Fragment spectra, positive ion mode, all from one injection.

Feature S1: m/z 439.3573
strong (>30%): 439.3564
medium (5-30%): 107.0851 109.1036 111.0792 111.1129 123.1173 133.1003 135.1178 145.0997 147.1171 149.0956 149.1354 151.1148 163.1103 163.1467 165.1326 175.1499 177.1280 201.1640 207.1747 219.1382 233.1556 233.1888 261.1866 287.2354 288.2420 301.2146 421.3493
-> Likely formula C30H46O2 ([M+H]+, ion C30H47O2+). Elutes at 491 s.

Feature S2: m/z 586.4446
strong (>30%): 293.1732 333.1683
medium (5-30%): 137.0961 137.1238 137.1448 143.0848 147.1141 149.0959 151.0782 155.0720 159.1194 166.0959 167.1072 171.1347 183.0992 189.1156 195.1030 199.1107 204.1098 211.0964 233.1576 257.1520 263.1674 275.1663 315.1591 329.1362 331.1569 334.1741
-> By mass alone: 143.0848 C11H11+. Elutes at 497 s.

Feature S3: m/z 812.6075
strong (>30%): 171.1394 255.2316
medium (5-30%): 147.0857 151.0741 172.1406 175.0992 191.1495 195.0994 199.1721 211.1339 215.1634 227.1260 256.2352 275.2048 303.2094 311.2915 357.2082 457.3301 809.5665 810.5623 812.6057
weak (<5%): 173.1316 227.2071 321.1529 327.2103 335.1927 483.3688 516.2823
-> Likely CCCCCCCCCCCC(=O)OCCOCCOCCOCCOCCOCCOCCOCCOCCOCCOC(=O)CCCCCCCCC or a close isomer (C42H82O13, [M+NH4]+). Class: Glycerolipids. This scan alone may not settle the call. Elutes at 505 s.
Possible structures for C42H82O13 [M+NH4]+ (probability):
CCCCCCCCCCCC(=O)OCCOCCOCCOCCOCCOCCOCCOCCOCCOCCOC(=O)CCCCCCCCC, p=0.71
other, p=0.29
Peaks:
173.1316 C13H17+
211.1339 C12H19O3+
215.1634 C12H23O3+
255.2316 C16H31O2+
303.2094 C23H27+
321.1529 C14H25O8+
327.2103 C25H27+
812.6057 C42H86NO13+ (precursor)

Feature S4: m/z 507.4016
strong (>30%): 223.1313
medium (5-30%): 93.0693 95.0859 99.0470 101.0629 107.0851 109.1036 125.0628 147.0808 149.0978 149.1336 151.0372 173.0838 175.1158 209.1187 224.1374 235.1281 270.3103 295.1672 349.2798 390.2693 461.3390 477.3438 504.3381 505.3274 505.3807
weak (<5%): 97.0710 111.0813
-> By mass alone: 149.1336 C11H17+, 107.0851 C8H11+, 95.0859 C7H11+, 93.0693 C7H9+. Elutes at 506 s.

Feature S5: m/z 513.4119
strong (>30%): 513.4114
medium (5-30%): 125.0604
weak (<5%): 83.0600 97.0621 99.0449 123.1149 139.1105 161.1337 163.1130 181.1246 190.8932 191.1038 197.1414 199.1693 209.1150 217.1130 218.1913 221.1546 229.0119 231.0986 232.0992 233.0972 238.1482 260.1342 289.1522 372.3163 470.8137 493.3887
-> The ion is C28H58NaO6+. Another ion of the same compound would help confirm this. Elutes at 508 s.

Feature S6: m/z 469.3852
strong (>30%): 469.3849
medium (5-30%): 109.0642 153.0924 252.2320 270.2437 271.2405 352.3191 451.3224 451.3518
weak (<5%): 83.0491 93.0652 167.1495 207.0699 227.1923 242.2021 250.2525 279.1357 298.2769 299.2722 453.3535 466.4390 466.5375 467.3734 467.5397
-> The ion is C26H54NaO5+. Another ion of the same compound would help confirm this. Elutes at 510 s.

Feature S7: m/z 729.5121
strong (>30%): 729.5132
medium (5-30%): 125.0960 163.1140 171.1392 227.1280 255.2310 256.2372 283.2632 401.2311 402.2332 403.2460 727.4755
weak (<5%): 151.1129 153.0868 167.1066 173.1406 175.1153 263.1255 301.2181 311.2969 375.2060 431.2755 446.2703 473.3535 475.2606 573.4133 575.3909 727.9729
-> The ion is C38H74NaO11+. Another ion of the same compound would help confirm this. Elutes at 510 s.

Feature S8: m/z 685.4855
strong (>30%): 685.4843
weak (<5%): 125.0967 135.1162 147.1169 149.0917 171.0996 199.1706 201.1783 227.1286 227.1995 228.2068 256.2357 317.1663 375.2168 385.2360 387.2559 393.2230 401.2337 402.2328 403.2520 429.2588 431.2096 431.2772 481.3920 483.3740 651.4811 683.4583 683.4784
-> The ion is C36H70NaO10+. Another ion of the same compound would help confirm this. Elutes at 511 s.

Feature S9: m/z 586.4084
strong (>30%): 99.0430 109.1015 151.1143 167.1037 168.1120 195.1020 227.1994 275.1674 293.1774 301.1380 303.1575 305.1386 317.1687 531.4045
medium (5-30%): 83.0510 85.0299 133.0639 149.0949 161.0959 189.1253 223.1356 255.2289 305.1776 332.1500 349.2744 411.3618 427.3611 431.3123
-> By mass alone: 109.1015 C8H13+. Elutes at 513 s.

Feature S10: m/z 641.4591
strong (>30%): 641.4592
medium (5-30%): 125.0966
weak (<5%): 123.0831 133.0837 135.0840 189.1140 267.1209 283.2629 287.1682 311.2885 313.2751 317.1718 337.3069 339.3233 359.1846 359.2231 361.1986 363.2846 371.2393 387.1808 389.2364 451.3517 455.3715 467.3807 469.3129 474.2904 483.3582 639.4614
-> The ion is C34H66NaO9+. This scan alone may not settle the call. Elutes at 515 s.

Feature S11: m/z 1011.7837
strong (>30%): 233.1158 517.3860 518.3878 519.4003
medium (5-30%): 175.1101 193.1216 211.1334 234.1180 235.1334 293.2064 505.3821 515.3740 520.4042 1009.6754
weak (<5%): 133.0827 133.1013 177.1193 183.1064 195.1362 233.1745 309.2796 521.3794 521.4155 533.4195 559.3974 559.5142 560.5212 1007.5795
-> Ion formula probably C60H108NaO10+. Another ion of the same compound would help confirm this. Elutes at 523 s.
Peaks:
133.1013 C10H13+
175.1101 C10H16NaO+
193.1216 C12H17O2+
195.1362 C10H20NaO2+
211.1334 C12H19O3+
235.1334 C14H19O3+
309.2796 C20H37O2+

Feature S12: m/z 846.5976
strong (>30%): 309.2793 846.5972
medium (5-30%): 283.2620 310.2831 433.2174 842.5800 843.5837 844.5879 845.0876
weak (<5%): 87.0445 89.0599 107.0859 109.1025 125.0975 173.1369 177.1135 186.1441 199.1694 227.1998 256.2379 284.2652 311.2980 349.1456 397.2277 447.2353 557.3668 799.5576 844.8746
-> By mass alone: 107.0859 C8H11+, 89.0599 C4H9O2+, 87.0445 C4H7O2+. Elutes at 528 s.

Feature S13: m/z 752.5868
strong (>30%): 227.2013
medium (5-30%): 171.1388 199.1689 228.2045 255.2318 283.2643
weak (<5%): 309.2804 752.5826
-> Tentatively CCCCCCCCCCCC(=O)OCCOCCOCCOCCOCCOCCOCCOCCOC(=O)CCCCCCCCCCC or a related isomer (C40H78O11, [M+NH4]+). Class: Glycerolipids. Elutes at 532 s.
Possible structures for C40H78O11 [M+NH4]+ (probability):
CCCCCCCCCCCC(=O)OCCOCCOCCOCCOCCOCCOCCOCCOC(=O)CCCCCCCCCCC, p=0.52
CCCCCCCCCCCCCC(=O)OCCOCCOCCOCCOCCOCCOCCOCCOC(=O)CCCCCCCCC (in silico), p=0.06
other, p=0.42
Peaks:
171.1388 C10H19O2+
199.1689 C12H23O2+
227.2013 C14H27O2+
255.2318 C16H31O2+
283.2643 C18H35O2+
752.5826 C40H82NO11+ (precursor)

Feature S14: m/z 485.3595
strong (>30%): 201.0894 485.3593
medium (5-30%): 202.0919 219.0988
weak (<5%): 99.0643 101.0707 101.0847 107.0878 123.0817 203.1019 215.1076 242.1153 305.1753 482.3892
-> Ion formula probably C29H50NaO4+. Elutes at 532 s.
Peaks:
201.0894 C11H14NaO2+
219.0988 C11H16NaO3+
485.3593 C29H50NaO4+ (precursor)

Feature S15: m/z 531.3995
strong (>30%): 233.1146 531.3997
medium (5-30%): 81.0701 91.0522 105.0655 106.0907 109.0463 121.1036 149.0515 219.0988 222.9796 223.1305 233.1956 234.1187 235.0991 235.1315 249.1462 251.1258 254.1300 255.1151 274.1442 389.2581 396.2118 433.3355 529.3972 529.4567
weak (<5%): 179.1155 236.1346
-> By mass alone: 105.0655 C3H9N2O2+, 81.0701 C6H9+. Elutes at 534 s.

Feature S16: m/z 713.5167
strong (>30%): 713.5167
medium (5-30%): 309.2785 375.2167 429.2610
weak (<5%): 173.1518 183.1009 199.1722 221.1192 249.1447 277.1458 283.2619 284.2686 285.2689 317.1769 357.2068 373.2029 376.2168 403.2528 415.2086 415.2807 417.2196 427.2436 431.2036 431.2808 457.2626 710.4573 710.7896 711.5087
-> Ion formula probably C38H74NaO10+. Another ion of the same compound would help confirm this. Elutes at 536 s.

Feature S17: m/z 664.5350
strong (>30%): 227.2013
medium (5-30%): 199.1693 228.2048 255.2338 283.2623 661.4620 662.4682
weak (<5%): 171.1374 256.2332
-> Tentatively CCCCCCCCCCCCCCCC(=O)OCCOCCOCCOCCOCCOCCOC(=O)CCCCCCC or a related isomer (C36H70O9, [M+NH4]+). This scan alone may not settle the call. Elutes at 537 s.
Possible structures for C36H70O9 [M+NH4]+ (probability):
CCCCCCCCCCCCCCCC(=O)OCCOCCOCCOCCOCCOCCOC(=O)CCCCCCC, p=0.24
CCCCCCCCCCCC(=O)OCCOCCOCCOCCOCCOCCOC(=O)CCCCCCCCCCC, p=0.23
CCCCCCCCCCCCCC(=O)OCCOCCOCCOCCOCCOCCOC(=O)CCCCCCCCC (in silico), p=0.04
other, p=0.49
Peaks:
171.1374 C10H19O2+
199.1693 C12H23O2+
227.2013 C14H27O2+
283.2623 C18H35O2+

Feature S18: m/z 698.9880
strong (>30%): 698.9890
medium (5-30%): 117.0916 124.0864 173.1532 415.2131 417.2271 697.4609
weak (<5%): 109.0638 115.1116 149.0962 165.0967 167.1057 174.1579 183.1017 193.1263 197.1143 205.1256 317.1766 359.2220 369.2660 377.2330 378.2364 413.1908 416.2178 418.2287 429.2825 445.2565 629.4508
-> By mass alone: 124.0864 C6H10N3+, 117.0916 C6H13O2+. Elutes at 541 s.

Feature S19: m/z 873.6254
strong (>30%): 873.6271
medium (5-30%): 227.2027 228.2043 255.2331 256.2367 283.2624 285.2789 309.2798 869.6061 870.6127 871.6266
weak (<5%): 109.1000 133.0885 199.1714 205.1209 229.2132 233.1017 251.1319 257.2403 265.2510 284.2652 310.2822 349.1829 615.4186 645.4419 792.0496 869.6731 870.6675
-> The ion is C46H90NaO13+. Another ion of the same compound would help confirm this. Elutes at 550 s.

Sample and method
Organism: Homo sapiens
MS platform: maXis
Method: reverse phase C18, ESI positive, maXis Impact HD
Clinical group: transplant recipients, chronic illness
Extract: methanol 100%
Treatment: immunosuppressant therapy after organ transplant
Material: hand skin swab
Side: Right
Time: lab visit
Data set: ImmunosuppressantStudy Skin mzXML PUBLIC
